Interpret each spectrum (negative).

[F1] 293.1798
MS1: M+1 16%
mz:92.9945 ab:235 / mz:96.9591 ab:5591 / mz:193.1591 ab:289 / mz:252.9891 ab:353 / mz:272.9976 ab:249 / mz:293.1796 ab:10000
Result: Likely formula C14H30O4S ([M-H]-, ion C14H29O4S-). tR 367 s.

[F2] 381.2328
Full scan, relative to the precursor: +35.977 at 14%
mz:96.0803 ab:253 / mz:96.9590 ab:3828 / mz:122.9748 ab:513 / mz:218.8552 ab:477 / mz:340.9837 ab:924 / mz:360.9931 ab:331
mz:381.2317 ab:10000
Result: Likely formula C18H38O6S ([M-H]-, ion C18H37O6S-). tR 283 s.

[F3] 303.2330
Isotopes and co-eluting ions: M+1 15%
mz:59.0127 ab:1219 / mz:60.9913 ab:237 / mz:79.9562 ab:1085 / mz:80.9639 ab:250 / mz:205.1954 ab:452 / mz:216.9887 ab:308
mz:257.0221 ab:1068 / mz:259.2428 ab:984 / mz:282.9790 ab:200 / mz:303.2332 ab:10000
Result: Ion formula C20H31O2-; adduct and structure open. tR 285 s.

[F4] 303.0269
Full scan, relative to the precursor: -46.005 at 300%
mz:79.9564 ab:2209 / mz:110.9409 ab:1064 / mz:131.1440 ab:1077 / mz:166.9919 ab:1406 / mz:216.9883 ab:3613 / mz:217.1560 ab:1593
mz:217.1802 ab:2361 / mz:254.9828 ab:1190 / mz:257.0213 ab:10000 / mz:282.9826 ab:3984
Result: Losses from the precursor: CH2O2 to 257.0213. tR 357 s.

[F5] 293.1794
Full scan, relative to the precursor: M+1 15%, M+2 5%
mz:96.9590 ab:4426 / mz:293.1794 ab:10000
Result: Ion formula C14H29O4S-; adduct and structure open. A better scan would help confirm this. tR 278 s.

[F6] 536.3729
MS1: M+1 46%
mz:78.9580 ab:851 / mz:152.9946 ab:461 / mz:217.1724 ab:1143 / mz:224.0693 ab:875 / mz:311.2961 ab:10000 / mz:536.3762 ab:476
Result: Best ion formula, uncertain: C27H55NO7P-. Another ion of the same compound would help confirm this. Estimated probability 0.73. tR 357 s.
Annotated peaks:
  224.0693 C7H15NO5P-
  311.2961 C20H39O2-
  536.3762 C27H55NO7P- (precursor)

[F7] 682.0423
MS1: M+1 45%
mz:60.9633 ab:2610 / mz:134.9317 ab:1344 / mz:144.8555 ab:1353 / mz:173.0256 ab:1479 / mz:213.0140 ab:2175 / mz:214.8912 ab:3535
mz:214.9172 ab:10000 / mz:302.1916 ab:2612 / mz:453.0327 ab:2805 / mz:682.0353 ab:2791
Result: Likely inorganic or metal-containing ion. Estimated probability 0.65. tR 345 s.

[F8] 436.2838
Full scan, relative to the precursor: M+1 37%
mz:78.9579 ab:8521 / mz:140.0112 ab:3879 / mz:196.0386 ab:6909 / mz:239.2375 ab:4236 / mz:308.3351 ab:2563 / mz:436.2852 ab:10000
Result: Best ion formula, uncertain: C21H43NO6P-. A better scan would help confirm this. tR 244 s.

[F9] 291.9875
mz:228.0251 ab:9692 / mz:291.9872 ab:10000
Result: Best ion formula, uncertain: C8H4F6NO2S-. Estimated probability 0.69. tR 349 s.
Structure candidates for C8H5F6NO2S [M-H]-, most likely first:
  3,5-bis(trifluoromethyl)benzenesulfonamide, NS(=O)(=O)c1cc(C(F)(F)F)cc(C(F)(F)F)c1 (10%)
  1-(sulfinoamino)-3,5-bis(trifluoromethyl)benzene, O=S(O)Nc1cc(C(F)(F)F)cc(C(F)(F)F)c1 (4%)
  other (86%)
Annotated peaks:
  228.0251 C8H4F6N- loss of O2S
  291.9872 C8H4F6NO2S- (precursor)

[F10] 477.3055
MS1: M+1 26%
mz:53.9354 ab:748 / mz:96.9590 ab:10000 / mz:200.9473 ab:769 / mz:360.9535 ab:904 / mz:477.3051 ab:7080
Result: Best ion formula, uncertain: C28H45O4S-. tR 332 s.

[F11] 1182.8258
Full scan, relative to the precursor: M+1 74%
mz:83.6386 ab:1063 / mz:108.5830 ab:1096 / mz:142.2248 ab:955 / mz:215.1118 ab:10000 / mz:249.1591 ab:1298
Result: Best ion formula, uncertain: C62H108N11O11-. Another ion of the same compound would help confirm this. Estimated probability 0.79. tR 325 s.
Annotated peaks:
  249.1591 C10H17N8-

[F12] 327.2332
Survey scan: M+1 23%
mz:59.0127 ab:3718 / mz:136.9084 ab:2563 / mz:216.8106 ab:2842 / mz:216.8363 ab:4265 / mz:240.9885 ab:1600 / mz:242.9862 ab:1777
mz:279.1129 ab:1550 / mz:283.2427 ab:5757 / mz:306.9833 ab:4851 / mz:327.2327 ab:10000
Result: Best ion formula, uncertain: C22H31O2-. tR 261 s.

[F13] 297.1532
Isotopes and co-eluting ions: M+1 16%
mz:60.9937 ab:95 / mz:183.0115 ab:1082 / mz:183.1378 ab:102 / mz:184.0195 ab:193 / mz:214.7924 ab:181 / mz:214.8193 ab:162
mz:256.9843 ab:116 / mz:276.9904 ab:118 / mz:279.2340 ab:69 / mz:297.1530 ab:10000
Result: Best ion formula, uncertain: C16H25O3S-. A better scan would help confirm this. tR 284 s.

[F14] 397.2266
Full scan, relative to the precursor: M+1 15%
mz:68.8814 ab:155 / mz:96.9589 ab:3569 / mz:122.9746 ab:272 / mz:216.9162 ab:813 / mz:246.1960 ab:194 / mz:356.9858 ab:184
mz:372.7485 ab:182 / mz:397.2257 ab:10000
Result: Best ion formula, uncertain: C18H37O7S-. tR 284 s.

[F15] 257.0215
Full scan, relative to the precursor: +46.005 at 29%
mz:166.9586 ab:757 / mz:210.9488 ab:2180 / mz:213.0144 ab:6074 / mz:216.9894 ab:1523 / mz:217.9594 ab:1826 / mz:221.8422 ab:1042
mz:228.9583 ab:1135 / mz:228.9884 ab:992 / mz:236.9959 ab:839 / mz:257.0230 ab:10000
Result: Probably not a sample metabolite as such: nickel adduct ion, NiC6H16N2O3Cl-. Estimated probability 0.73. tR 335 s.

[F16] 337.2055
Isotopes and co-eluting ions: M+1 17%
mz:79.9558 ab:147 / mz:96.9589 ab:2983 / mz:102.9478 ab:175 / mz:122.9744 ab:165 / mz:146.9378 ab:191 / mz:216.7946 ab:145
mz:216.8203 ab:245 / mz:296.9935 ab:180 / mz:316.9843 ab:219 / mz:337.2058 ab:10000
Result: Likely formula C16H34O5S ([M-H]-, ion C16H33O5S-). tR 286 s.

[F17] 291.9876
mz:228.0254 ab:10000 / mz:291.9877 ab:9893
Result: Likely formula C8H5F6NO2S ([M-H]-, ion C8H4F6NO2S-). Estimated probability 0.73. tR 297 s.
Structure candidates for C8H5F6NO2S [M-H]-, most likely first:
  3,5-bis(trifluoromethyl)benzenesulfonamide, NS(=O)(=O)c1cc(C(F)(F)F)cc(C(F)(F)F)c1 (9%)
  1-(sulfinoamino)-3,5-bis(trifluoromethyl)benzene, O=S(O)Nc1cc(C(F)(F)F)cc(C(F)(F)F)c1 (5%)
  other (86%)
Annotated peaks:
  228.0254 C8H4F6N- loss of O2S
  291.9877 C8H4F6NO2S- (precursor)

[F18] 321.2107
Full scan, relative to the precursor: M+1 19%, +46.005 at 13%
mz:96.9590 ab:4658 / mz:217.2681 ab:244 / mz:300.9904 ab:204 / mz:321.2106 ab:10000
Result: Likely formula C16H34O4S ([M-H]-, ion C16H33O4S-). tR 284 s.

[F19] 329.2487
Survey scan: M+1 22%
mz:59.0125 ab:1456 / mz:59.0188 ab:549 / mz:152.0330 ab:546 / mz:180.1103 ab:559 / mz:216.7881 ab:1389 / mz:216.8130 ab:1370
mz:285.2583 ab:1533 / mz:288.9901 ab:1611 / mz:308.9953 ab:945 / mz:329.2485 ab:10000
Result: Best ion formula, uncertain: C22H33O2-. tR 286 s.

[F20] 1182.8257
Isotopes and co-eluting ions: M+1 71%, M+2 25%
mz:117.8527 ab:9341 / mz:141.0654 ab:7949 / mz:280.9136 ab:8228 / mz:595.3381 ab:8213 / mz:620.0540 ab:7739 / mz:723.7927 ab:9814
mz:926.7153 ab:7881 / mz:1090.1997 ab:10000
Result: Best ion formula, uncertain: C62H108N11O11-. Another ion of the same compound would help confirm this. Some main peaks are unassigned, so the spectrum may be mixed. tR 291 s.

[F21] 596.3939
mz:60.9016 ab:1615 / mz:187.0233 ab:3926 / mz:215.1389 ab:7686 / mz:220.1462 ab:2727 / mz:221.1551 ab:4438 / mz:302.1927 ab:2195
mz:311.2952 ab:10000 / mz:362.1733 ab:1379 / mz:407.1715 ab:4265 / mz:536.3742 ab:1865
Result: Probably LPC 20:0, C28H58NO7P, as [M+HCOO]-. The spectrum may be mixed. tR 357 s.

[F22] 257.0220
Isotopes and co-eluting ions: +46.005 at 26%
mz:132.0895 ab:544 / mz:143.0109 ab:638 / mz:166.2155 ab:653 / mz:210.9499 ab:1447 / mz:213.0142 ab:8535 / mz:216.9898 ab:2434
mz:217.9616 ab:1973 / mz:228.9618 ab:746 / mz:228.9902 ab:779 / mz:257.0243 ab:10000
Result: Probably not a sample metabolite as such: nickel adduct ion, NiC6H16N2O3Cl-. Estimated probability 0.73. tR 302 s.

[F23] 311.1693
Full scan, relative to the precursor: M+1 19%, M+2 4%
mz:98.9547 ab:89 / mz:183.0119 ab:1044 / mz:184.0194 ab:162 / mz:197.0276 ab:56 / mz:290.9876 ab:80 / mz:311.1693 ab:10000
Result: [M-H]- of C17H28O3S; a weak lead is 4-undecan-3-ylbenzenesulfonic acid, CCCCCCCCC(CC)c1ccc(S(=O)(=O)O)cc1 or something close to it. Class: Benzene and substituted derivatives. Estimated probability 0.50. tR 281 s.
Structure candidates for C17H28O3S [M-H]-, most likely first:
  C11-LAS, CCCCCCC(CCCC)c1ccc(S(=O)(=O)O)cc1 (7%)
  4-undecan-2-ylbenzenesulfonic acid, CCCCCCCCCC(C)c1ccc(S(=O)(=O)O)cc1 (6%)
  4-undecan-3-ylbenzenesulfonic acid, CCCCCCCCC(CC)c1ccc(S(=O)(=O)O)cc1 (6%)
  other (81%)
Annotated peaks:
  183.0119 C8H7O3S- loss of C9H20
  197.0276 C9H9O3S- loss of C8H18
  311.1693 C17H27O3S- (precursor)

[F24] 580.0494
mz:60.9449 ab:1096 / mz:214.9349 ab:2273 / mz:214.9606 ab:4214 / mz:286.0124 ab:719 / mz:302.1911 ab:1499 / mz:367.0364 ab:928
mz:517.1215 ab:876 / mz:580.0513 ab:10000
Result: Likely inorganic or metal-containing ion. Estimated probability 0.80. tR 256 s.

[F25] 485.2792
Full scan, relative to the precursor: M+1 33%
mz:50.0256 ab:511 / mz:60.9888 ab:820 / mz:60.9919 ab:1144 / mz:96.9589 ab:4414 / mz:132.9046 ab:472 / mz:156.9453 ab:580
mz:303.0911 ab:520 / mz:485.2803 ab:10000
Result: Best ion formula, uncertain: C22H45O9S-. tR 278 s.

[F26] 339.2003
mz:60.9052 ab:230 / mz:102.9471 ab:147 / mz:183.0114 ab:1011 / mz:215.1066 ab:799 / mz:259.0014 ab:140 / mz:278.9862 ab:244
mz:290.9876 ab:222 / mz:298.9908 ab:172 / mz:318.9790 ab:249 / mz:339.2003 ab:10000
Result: Best ion formula, uncertain: C19H31O3S-. A better scan would help confirm this. tR 359 s.

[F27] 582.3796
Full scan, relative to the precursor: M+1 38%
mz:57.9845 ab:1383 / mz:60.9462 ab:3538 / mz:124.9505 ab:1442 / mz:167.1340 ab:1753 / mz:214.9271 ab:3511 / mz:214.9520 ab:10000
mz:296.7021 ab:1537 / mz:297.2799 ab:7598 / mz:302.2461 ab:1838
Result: Best ion formula, uncertain: C28H57NO9P-. Some main peaks are unassigned, so the spectrum may be mixed. tR 316 s.

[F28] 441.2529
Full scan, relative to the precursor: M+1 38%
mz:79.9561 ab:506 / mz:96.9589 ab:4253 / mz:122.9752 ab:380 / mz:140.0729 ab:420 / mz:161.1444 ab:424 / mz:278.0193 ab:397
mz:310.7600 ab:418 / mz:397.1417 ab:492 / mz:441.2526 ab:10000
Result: Best ion formula, uncertain: C20H41O8S-. Another ion of the same compound would help confirm this. tR 274 s.

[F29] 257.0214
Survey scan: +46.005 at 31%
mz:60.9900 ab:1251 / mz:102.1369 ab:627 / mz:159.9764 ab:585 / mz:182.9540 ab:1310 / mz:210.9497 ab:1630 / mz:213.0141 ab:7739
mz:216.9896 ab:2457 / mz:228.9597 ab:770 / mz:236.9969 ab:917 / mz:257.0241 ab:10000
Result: Probably not a sample metabolite as such: nickel adduct ion, NiC6H16N2O3Cl-. Estimated probability 0.73. tR 237 s.

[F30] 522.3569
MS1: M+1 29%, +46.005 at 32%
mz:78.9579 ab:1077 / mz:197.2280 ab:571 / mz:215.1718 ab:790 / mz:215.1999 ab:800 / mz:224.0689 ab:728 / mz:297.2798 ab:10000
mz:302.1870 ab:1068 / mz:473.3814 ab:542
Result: A weak lead: LPC 18:0, C26H54NO7P, [M-H]-. Estimated probability 0.60. tR 318 s.
Annotated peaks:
  197.2280 C14H29-
  297.2798 C19H37O2-

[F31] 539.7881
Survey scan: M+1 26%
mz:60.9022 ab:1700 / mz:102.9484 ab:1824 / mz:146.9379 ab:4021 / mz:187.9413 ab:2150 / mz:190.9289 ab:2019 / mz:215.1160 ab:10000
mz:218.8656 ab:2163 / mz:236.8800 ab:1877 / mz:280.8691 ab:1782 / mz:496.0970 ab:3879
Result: Likely inorganic or metal-containing ion. Estimated probability 0.65. tR 364 s.

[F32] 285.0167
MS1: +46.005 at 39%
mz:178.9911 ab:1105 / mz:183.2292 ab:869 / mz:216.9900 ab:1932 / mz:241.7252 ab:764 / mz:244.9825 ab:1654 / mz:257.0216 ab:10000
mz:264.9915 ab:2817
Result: Losses from the precursor: CO to 257.0216. Ranked ion formulas (unconfirmed): C14H9N2OS2- (score 0.32, explains 60%). tR 363 s.

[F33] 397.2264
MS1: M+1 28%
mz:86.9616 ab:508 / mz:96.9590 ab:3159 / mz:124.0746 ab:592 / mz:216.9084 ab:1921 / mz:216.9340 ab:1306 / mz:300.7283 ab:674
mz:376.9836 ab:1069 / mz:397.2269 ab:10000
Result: Best ion formula, uncertain: C18H37O7S-. Another ion of the same compound would help confirm this. tR 354 s.

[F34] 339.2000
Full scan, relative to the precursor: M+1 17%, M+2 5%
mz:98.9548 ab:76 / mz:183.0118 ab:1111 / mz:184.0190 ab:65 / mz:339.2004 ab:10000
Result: Best ion formula, uncertain: C19H31O3S-. tR 280 s.

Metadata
Organism or sample type: Mus musculus
Mass spectrometer: Thermo Q Exactive HF-X Orbitrap
Preparation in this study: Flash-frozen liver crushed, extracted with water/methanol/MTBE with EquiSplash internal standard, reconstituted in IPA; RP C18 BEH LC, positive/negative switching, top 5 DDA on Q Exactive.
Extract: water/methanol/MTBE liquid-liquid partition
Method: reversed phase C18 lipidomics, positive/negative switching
Strain: C57BL/6J
Genotype: wild type
Material: liver
Title: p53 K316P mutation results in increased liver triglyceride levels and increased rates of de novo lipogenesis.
